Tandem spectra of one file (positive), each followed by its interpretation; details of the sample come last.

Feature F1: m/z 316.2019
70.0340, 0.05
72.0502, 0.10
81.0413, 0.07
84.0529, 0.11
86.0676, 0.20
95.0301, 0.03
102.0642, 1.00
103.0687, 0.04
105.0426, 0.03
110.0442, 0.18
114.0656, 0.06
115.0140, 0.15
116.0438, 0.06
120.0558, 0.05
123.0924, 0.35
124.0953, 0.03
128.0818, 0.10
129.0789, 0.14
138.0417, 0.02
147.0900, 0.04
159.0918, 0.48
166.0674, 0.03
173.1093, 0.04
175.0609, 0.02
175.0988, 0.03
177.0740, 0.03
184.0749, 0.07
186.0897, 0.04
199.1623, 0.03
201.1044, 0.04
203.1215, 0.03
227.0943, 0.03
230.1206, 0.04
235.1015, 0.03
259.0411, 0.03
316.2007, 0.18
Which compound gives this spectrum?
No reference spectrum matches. No formula scored well. Fragments with one fitting formula: 159.0918 C10H11N2+, 128.0818 C5H10N3O+, 123.0924 C7H11N2+, 114.0656 C4H8N3O+. tR 141 s.

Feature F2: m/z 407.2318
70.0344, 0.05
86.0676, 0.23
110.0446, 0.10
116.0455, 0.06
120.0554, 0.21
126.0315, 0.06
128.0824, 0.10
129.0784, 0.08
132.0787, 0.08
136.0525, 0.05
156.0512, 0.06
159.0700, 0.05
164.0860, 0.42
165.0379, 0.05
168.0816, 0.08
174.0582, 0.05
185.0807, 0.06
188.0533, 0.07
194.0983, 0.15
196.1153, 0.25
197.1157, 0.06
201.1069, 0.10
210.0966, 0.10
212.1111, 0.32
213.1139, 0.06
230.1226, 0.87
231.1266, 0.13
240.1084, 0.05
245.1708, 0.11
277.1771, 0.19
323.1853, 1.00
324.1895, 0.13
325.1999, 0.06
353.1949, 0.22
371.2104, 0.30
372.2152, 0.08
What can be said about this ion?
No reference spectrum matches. No formula scored well. Neutral losses: 2 H2O to 371.2104. Fragments with one fitting formula: 168.0816 C12H10N+, 120.0554 C6H6N3+. tR 142 s.

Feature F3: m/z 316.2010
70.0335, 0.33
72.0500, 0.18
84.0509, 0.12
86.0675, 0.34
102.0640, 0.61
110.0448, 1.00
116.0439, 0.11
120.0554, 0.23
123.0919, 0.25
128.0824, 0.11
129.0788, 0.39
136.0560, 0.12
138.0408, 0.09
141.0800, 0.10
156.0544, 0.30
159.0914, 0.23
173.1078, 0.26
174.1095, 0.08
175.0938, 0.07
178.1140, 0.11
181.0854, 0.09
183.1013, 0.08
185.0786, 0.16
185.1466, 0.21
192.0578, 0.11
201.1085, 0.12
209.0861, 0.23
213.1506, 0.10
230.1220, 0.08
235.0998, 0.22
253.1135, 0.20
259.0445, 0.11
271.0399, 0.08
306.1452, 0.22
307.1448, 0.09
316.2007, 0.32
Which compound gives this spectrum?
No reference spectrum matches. No formula scored well. Fragments with one fitting formula: 159.0914 C10H11N2+, 123.0919 C7H11N2+, 120.0554 C6H6N3+. tR 143 s.

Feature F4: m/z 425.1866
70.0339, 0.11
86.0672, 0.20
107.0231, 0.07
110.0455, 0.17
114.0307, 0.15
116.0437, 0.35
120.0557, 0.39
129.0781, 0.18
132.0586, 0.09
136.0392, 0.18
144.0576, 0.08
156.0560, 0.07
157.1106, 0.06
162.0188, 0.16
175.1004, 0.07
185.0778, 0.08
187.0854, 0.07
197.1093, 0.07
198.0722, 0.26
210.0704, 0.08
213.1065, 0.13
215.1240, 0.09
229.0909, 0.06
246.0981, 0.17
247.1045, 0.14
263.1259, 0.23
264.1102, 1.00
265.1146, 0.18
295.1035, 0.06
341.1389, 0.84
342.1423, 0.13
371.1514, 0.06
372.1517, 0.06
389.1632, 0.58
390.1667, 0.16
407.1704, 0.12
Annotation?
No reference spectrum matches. No formula scored well. Neutral losses: 2 H2O to 389.1632. Fragments with one fitting formula: 107.0231 C5H3N2O+. tR 148 s.

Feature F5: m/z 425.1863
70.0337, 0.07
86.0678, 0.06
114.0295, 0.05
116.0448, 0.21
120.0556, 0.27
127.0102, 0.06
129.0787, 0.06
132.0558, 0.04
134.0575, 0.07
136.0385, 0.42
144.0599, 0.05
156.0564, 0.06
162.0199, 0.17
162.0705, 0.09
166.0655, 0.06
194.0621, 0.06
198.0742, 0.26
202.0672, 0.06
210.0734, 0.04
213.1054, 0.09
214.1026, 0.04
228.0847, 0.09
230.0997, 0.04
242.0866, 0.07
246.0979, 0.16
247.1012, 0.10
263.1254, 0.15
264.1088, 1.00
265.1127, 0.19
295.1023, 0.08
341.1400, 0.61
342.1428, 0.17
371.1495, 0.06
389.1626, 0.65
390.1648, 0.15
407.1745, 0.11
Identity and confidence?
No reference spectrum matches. No formula scored well. Neutral losses: H2O to 407.1745, 2 H2O to 389.1626. Fragments with one fitting formula: 120.0556 C6H6N3+. tR 149 s.

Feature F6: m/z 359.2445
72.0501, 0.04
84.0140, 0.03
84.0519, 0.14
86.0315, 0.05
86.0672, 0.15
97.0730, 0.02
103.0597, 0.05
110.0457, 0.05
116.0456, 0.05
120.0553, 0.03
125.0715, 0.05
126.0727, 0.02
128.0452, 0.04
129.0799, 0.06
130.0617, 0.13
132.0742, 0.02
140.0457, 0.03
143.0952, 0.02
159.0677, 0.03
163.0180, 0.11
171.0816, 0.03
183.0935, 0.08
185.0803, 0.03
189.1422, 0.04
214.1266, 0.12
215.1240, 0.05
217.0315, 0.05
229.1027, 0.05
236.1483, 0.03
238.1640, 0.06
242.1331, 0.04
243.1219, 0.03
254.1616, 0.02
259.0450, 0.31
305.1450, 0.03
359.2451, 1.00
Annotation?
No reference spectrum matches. No formula scored well. Fragments with one fitting formula: 125.0715 C6H9N2O+, 120.0553 C6H6N3+. tR 149 s.

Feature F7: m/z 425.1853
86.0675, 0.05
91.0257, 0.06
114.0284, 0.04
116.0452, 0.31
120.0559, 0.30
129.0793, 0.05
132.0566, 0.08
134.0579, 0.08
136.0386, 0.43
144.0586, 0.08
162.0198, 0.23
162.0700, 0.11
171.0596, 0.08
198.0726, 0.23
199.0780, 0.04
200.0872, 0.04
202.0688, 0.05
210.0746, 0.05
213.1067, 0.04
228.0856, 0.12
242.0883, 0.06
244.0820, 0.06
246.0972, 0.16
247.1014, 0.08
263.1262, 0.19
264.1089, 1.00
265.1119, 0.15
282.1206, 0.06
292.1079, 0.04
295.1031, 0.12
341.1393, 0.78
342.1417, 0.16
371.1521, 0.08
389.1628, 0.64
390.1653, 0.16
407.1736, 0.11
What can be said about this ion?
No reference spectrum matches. No formula scored well. Neutral losses: H2O to 407.1736, 2 H2O to 389.1628. tR 150 s.

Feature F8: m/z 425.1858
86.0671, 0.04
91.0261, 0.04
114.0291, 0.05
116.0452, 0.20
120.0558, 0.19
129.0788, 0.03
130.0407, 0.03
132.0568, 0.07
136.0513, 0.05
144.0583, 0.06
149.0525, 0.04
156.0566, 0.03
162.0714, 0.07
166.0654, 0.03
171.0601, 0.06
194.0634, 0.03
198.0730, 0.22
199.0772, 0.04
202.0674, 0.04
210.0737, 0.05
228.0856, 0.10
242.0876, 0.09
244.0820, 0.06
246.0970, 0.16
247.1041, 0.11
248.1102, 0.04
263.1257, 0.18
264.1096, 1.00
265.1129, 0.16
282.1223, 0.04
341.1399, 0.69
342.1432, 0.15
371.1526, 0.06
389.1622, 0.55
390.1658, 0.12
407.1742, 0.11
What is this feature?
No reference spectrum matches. No formula scored well. Neutral losses: H2O to 407.1742, 2 H2O to 389.1622. tR 152 s.

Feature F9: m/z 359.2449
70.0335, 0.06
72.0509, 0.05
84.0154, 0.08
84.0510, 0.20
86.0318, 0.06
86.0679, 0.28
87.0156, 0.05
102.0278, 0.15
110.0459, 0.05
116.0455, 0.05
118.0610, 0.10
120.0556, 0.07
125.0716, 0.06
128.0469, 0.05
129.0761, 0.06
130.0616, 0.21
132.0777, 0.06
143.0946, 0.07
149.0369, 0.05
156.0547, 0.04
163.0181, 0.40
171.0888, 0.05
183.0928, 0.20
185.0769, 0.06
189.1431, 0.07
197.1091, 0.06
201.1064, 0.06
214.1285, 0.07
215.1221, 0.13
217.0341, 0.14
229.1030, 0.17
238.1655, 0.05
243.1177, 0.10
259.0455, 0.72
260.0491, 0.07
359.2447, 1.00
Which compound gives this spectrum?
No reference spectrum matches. No formula scored well. Fragments with one fitting formula: 125.0716 C6H9N2O+, 120.0556 C6H6N3+. tR 152 s.

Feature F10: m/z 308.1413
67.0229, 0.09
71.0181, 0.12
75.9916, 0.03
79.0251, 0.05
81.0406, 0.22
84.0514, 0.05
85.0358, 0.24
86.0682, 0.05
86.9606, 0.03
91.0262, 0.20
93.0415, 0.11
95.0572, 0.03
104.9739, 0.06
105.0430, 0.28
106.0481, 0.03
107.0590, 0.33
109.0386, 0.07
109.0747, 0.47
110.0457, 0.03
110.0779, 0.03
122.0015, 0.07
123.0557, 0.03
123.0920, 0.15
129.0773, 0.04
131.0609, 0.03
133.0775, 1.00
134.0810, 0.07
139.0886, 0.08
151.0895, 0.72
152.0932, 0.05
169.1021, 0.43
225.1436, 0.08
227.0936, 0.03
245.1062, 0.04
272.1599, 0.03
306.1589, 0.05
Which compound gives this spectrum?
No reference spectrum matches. No formula scored well. Fragments with one fitting formula: 169.1021 C13H13+, 123.0920 C7H11N2+. tR 157 s.

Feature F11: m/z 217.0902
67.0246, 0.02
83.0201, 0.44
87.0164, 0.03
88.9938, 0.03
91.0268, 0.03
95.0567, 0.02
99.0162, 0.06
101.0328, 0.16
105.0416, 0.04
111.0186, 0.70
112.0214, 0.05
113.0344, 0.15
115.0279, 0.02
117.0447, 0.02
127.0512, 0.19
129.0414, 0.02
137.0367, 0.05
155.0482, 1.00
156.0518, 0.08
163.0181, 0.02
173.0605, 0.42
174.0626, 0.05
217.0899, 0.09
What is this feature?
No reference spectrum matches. No formula scored well. tR 170 s.

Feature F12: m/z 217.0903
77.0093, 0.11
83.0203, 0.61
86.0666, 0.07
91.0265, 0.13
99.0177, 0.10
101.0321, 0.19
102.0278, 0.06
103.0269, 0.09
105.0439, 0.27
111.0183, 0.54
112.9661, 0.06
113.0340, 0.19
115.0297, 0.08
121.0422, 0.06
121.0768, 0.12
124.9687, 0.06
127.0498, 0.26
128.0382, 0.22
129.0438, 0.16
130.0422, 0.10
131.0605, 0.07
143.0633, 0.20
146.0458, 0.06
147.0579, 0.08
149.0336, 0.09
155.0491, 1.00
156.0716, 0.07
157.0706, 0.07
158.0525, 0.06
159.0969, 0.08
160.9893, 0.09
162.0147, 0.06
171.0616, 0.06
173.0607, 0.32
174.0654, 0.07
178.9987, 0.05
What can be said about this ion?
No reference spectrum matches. No formula scored well. tR 171 s.

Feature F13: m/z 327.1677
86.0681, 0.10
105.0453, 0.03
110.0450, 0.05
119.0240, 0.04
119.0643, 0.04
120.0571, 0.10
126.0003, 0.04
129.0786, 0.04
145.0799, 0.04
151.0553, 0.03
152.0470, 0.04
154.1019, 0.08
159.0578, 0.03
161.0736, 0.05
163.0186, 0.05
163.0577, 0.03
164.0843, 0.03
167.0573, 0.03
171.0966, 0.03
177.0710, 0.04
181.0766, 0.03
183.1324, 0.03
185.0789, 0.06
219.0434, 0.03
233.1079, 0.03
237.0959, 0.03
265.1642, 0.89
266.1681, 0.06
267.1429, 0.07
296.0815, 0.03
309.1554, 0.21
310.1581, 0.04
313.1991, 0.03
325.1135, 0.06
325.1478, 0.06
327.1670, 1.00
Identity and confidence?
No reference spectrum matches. Candidate ion formulas, none certain: C14H23N4O5+ 0.08. Neutral losses: H2O to 309.1554. tR 172 s.

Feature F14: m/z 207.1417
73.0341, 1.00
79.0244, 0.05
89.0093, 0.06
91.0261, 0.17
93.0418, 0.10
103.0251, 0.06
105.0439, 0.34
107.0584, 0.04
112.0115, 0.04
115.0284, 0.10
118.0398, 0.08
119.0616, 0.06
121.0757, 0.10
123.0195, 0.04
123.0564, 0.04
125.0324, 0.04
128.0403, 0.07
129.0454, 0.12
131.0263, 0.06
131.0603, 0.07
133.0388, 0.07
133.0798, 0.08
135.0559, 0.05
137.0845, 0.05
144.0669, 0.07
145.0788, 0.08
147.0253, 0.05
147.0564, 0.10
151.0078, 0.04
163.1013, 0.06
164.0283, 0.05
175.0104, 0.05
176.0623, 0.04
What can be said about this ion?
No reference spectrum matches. No formula scored well. tR 178 s.

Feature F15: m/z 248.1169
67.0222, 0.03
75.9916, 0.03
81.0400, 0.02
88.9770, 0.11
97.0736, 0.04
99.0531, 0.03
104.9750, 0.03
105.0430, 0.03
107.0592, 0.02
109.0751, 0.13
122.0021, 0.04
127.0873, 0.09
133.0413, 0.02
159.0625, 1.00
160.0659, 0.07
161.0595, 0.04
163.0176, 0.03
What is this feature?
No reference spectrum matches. No formula scored well. Fragments with one fitting formula: 127.0873 C6H11N2O+, 109.0751 C6H9N2+. tR 179 s.

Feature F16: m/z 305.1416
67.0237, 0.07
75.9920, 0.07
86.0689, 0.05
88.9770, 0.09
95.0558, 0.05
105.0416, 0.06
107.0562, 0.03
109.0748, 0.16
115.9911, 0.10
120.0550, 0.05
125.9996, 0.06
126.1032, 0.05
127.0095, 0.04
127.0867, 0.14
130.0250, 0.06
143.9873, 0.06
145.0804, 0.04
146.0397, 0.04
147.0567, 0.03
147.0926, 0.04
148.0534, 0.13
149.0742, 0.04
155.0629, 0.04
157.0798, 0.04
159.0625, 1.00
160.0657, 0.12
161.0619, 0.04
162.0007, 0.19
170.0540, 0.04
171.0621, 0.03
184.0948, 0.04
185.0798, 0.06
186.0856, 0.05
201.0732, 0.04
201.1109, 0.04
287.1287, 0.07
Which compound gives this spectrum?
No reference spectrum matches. No formula scored well. Fragments with one fitting formula: 127.0867 C6H11N2O+, 120.0550 C6H6N3+. tR 183 s.

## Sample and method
Organism listed for the study: Several mushrooms species
Acquired on: impact HD
Sample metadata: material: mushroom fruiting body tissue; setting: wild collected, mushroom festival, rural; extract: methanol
Project: Mount Pisgah Mushrooms 2019 Samples
